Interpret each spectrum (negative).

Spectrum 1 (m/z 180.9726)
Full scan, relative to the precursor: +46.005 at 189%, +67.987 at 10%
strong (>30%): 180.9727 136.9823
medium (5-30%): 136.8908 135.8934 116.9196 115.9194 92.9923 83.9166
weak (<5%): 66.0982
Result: Likely inorganic or metal-containing ion. Estimated probability 0.80. It comes off at 2.4 min. Energy setting: 21.5.

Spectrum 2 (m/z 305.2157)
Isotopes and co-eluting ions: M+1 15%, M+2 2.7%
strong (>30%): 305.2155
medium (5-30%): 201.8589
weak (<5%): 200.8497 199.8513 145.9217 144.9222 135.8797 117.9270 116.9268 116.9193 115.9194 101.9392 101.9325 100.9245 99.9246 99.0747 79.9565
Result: Best ion formula, uncertain: C16H33O3S-. It comes off at 2.4 min. Energy setting: 21.5.

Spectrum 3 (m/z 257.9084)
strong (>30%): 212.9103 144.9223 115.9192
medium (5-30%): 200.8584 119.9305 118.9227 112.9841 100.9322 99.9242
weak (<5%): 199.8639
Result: Likely inorganic or metal-containing ion. Estimated probability 0.80. It comes off at 2.4 min. Energy setting: 21.5.

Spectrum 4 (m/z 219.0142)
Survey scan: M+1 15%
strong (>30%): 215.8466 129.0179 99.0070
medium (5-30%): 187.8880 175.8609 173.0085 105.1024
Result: The ion is C7H7O8-. Possibly formed in the source. It comes off at 2.4 min. Energy setting: 21.5.

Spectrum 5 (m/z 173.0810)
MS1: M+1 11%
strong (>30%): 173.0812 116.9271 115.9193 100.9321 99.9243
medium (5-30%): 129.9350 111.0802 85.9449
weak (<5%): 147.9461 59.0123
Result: Likely inorganic or metal-containing ion. Estimated probability 0.80. It comes off at 2.4 min. Energy setting: 21.5.

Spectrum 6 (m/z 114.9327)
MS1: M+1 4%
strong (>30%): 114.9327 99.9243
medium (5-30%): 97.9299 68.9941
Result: Likely inorganic or metal-containing ion. A better scan would help confirm this. Estimated probability 0.78. It comes off at 2.4 min. Energy setting: 21.5.

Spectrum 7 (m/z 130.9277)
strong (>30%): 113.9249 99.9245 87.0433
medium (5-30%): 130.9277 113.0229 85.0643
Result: Likely inorganic or metal-containing ion. Estimated probability 0.80. It comes off at 2.4 min. Energy setting: 21.5.

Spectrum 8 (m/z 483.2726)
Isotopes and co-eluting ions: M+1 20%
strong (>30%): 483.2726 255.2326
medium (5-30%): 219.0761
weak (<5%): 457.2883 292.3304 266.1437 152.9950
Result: Likely the lipid LPG 16:0 (C22H45O9P, [M-H]-). Estimated probability 0.74. It comes off at 2.4 min. Energy setting: 21.5.
Fragment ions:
483.2726 = C22H44O9P- precursor
255.2326 = C16H31O2-
152.9950 = C3H6O5P-

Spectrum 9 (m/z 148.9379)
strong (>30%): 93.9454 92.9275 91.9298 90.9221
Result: Likely inorganic or metal-containing ion. Estimated probability 0.80. The spectrum may be mixed. It comes off at 2.4 min. Energy setting: 21.5.

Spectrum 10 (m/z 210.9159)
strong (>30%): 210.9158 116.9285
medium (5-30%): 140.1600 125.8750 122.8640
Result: Likely inorganic or metal-containing ion. Estimated probability 0.65. It comes off at 2.4 min. Energy setting: 21.5.

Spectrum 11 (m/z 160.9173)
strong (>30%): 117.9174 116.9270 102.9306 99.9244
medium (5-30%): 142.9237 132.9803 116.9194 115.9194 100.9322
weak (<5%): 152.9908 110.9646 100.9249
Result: Likely inorganic or metal-containing ion. Estimated probability 0.80. The spectrum may be mixed. It comes off at 2.4 min. Energy setting: 21.5.

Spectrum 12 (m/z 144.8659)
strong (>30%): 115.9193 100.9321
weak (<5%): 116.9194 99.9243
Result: Likely inorganic or metal-containing ion. Estimated probability 0.80. The spectrum may be mixed. It comes off at 2.4 min. Energy setting: 21.5.

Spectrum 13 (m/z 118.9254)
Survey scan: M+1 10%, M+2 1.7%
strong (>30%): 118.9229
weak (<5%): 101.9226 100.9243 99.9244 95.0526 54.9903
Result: Likely inorganic or metal-containing ion. Estimated probability 0.65. It comes off at 2.4 min. Energy setting: 21.5.

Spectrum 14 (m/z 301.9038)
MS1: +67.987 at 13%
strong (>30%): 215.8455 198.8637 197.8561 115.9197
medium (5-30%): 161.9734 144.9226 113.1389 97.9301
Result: Likely inorganic or metal-containing ion. Estimated probability 0.80. It comes off at 2.4 min. Energy setting: 21.5.

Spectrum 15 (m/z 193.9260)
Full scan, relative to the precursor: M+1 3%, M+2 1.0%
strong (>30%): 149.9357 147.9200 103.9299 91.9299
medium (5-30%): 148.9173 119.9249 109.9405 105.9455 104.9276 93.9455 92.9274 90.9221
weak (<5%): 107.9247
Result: Likely inorganic or metal-containing ion. Estimated probability 0.80. It comes off at 2.4 min. Energy setting: 21.5.

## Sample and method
Species: Solanum lycopersicum
MS platform: Thermo Q Exactive Plus Orbitrap
Study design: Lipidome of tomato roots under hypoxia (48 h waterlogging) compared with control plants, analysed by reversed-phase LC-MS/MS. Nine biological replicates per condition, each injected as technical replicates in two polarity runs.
This injection: treatment: control (no waterlogging); material: roots; method: C30 reversed phase, negative mode; extract: isopropanol/chloroform/methanol lipid extraction; strain: Moneymaker
Data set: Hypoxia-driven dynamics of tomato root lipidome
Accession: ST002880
